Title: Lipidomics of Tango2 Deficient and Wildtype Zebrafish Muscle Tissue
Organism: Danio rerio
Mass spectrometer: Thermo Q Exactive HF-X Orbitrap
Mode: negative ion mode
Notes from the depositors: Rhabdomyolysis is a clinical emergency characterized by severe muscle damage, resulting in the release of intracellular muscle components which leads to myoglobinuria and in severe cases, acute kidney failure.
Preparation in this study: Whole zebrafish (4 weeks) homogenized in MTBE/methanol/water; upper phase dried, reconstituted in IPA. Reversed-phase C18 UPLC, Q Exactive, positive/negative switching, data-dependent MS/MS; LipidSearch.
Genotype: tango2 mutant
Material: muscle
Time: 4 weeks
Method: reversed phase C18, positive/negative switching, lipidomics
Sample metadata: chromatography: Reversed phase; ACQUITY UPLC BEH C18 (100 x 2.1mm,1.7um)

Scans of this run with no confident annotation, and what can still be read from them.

{"spectrum": 1, "precursor_mz": 1064.7361, "rt_s": 721, "charge": "1-", "peaks": [[78.9580,19],[168.0431,15,"C4H11NO4P-"],[190.1300,9],[224.0701,13,"C7H15NO5P-"],[229.1967,10,"C17H25-"],[241.9772,10],[247.8785,9],[283.2450,42,"C21H31-"],[327.2334,100,"C22H31O2-"],[329.2493,11,"C22H33O2-"],[467.3906,16],[469.4057,77,"C32H53O2-"],[702.0943,16]]}
Call: Likely formula C62H102NO8P ([M+HCOO]-, ion C63H103NO10P-). This scan alone may not settle the call. Estimated probability 0.77.

{"spectrum": 2, "precursor_mz": 912.6729, "rt_s": 721, "charge": "1-", "peaks": [[78.9581,5],[87.8922,3],[92.0443,3],[96.9592,5],[97.0106,5],[253.2200,5],[262.1313,4],[279.2332,6,"C18H31O2-"],[281.2491,100,"C18H33O2-"],[363.3279,33,"C24H43O2-"],[365.3435,5,"C24H45O2-"],[460.4163,4],[481.7277,4],[702.1130,7],[826.1646,4],[852.6438,6]]}
Call: Tentatively the lipid PC 42:3 (C50H94NO8P, [M+HCOO]-). This scan alone may not settle the call. Estimated probability 0.66.

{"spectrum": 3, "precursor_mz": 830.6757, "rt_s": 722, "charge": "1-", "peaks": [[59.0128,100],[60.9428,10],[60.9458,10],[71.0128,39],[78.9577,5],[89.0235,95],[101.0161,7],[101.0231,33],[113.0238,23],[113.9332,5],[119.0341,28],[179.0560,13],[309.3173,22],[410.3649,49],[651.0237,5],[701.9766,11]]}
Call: Best ion formula, uncertain: C47H92NO10-. Another ion of the same compound would help confirm this.

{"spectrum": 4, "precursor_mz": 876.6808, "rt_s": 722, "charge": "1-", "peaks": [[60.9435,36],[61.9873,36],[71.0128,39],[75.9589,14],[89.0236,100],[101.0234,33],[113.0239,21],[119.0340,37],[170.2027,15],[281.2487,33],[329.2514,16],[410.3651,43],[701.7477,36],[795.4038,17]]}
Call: Best ion formula, uncertain: C48H94NO12-. This scan alone may not settle the call.

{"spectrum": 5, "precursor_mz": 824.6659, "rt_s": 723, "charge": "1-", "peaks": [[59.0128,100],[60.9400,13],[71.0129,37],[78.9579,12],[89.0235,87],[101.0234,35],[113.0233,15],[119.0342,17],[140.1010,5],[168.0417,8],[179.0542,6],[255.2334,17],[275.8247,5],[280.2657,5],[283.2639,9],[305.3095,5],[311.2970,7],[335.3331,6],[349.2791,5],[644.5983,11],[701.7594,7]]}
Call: Composition C48H90NO9-; not identified further.

{"spectrum": 6, "precursor_mz": 1004.7141, "rt_s": 724, "charge": "1-", "peaks": [[69.9342,5],[78.9580,39],[168.0428,21,"C8H8O4-•"],[224.0685,12],[229.1981,11,"C17H25-"],[266.1155,7],[283.2441,53,"C21H31-"],[327.1920,9],[327.2337,99,"C22H31O2-"],[327.2768,8],[469.4063,100,"C32H53O2-"],[701.8237,8]]}
Call: Best ion formula, uncertain: C61H99NO8P-. Another ion of the same compound would help confirm this. Estimated probability 0.77.

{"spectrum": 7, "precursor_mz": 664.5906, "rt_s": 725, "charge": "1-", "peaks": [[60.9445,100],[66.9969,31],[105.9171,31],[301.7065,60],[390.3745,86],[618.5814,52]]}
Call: Best ion formula, uncertain: C41H78NO5-. This scan alone may not settle the call. Some main peaks are unassigned, so the spectrum may be mixed.

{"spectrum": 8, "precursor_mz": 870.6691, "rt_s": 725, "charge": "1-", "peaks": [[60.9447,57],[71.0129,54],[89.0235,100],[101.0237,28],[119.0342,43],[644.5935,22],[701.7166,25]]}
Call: Best ion formula, uncertain: C49H92NO11-.

{"spectrum": 9, "precursor_mz": 774.6042, "rt_s": 726, "charge": "1-", "peaks": [[60.9403,8],[78.9581,34],[152.9953,4],[168.0431,19,"C4H11NO4P-"],[169.0468,4],[180.0431,3],[181.1567,3],[214.9910,4],[215.0114,46],[224.0684,3],[255.2334,100,"C16H31O2-"],[255.2636,5],[269.2499,11,"C17H33O2-"],[281.2483,7],[283.2651,66,"C18H35O2-"],[295.8927,3],[311.2958,43,"C20H39O2-"]]}
Call: Likely formula C43H86NO8P ([M-H]-, ion C43H85NO8P-). Likely class: Glycerophospholipids. Estimated probability 0.88.

{"spectrum": 10, "precursor_mz": 618.5850, "rt_s": 726, "charge": "1-", "peaks": [[60.9451,12],[125.8713,4],[154.9814,4],[209.1913,35,"C14H25O-"],[235.2059,24],[237.2237,14,"C16H29O-"],[238.2194,5,"C15H28NO-"],[263.2383,7,"C18H31O-"],[297.1206,4],[319.3006,10],[336.3292,6,"C22H42NO-"],[337.3150,6],[347.3341,21,"C24H43O-"],[362.3442,55,"C24H44NO-"],[364.3596,18,"C24H46NO-"],[365.3442,17,"C24H45O2-"],[378.3377,8],[390.3742,100],[406.3731,8],[570.5649,12,"C39H72NO- (CH4O2 lost)"],[586.5594,9,"C39H72NO2- (CH4O lost)"],[588.5750,15,"C39H74NO2- (CH2O lost)"],[595.3461,4],[618.5834,62,"C40H76NO3- (precursor)"]]}
Call: Composition C40H76NO3-; not identified further. Estimated probability 1.00.

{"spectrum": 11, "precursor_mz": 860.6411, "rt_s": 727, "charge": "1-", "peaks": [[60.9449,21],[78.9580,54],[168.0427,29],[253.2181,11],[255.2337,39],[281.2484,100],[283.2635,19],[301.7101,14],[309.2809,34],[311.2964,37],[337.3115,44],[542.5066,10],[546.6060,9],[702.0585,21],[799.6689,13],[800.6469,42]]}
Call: Best ion formula, uncertain: C48H91ClNO9-. Another ion of the same compound would help confirm this.

{"spectrum": 12, "precursor_mz": 834.6248, "rt_s": 727, "charge": "1-", "peaks": [[59.0128,6],[60.9450,12],[78.9580,48],[121.0325,6],[152.9953,35],[168.0425,14],[169.0449,7],[255.2334,39,"C16H31O2-"],[283.2647,100,"C18H35O2-"],[311.2988,10],[419.2584,11,"C21H40O6P-"],[481.6519,6],[702.1031,9],[728.6205,6],[728.7913,5],[774.6436,9],[803.7036,6]]}
Call: Likely the lipid PC 35:0 (C43H86NO8P, [M+CH3COO]-). Another ion of the same compound would help confirm this. Estimated probability 0.76. The spectrum may be mixed.

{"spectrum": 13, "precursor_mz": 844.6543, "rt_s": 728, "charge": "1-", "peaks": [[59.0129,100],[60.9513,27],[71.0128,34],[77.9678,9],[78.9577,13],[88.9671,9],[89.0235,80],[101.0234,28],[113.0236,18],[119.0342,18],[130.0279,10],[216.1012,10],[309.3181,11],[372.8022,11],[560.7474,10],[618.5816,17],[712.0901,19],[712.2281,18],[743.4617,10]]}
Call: Best ion formula, uncertain: C47H90NO11-. This scan alone may not settle the call.

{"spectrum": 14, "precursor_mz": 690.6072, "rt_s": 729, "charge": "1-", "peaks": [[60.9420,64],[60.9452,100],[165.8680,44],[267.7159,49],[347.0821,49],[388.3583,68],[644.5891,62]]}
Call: Reads as inorganic or metal-containing ion. Estimated probability 0.65.

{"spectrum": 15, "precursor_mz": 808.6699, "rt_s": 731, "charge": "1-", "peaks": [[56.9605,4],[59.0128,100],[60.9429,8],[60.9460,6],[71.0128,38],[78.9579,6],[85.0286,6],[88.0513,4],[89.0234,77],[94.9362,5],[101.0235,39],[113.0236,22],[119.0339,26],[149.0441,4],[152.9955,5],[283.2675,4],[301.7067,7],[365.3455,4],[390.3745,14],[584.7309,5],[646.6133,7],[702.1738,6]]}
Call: Best ion formula, uncertain: C48H90NO8-. Another ion of the same compound would help confirm this.

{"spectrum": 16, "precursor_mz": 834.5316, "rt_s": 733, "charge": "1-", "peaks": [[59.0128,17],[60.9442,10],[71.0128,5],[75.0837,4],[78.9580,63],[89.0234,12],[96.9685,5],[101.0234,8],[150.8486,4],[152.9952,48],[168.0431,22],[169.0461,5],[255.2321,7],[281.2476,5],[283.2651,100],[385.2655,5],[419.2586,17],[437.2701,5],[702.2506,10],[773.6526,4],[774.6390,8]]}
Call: Likely formula C46H78NO10P ([M-H]-, ion C46H77NO10P-). The spectrum may be mixed.

{"spectrum": 17, "precursor_mz": 900.6728, "rt_s": 738, "charge": "1-", "peaks": [[71.0509,8,"C4H7O-"],[78.9582,12],[96.9577,7],[97.0492,7],[131.9155,9],[177.2141,8],[253.2150,8],[267.2336,93,"C17H31O2-"],[281.2493,100,"C18H33O2-"],[301.7101,12],[351.3287,28,"C23H43O2-"],[365.3434,35,"C24H45O2-"],[701.8748,10]]}
Call: Best ion formula, uncertain: C50H95NO10P-. This scan alone may not settle the call. Estimated probability 0.69.

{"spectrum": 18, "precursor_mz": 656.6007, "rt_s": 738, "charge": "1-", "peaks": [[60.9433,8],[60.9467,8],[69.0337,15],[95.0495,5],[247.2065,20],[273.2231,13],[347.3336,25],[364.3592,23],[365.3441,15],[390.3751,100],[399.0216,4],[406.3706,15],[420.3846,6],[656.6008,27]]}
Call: Tentative formulas, best first: C43H78NO3-, score 0.65. Top candidate: [M-H]- of C43H79NO3. Under C43H78NO3-: assigned ions: 406.3706 C26H48NO2-, 390.3751 C26H48NO-, 365.3441 C24H45O2-, 364.3592 C24H46NO-, 347.3336 C24H43O-, 273.2231 C19H29O-.

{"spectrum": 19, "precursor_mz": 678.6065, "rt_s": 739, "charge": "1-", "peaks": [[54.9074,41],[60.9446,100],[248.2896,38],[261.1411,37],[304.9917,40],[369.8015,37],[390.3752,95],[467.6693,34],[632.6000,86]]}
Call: Best ion formula, uncertain: C42H80NO5-. Some main peaks are unassigned, so the spectrum may be mixed.
